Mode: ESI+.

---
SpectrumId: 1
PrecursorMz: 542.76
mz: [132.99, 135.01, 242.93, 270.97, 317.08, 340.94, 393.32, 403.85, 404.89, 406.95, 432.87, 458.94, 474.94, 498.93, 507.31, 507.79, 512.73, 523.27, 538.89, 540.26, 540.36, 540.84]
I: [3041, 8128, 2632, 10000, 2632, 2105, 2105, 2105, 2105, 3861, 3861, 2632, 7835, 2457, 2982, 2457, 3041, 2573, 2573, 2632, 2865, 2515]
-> Likely inorganic or metal-containing ion. Estimated probability 0.65. RT = 9.1 min

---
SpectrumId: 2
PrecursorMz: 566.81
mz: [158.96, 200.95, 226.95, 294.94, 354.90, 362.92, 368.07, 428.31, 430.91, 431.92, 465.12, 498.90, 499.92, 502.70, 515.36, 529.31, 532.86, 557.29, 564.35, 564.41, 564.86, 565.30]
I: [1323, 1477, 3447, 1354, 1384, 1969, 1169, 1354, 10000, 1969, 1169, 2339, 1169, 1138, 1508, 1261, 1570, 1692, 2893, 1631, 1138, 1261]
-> Likely inorganic or metal-containing ion. Estimated probability 0.65. RT = 9.1 min

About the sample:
Organism: Homo sapiens
Mass spectrometer: maXis
Run details: clinical group: healthy; material: skin swab; method: electrospray ionization (positive), C18 reverse phase, maXis Impact; extract: ethanol-water (1:1)
Title: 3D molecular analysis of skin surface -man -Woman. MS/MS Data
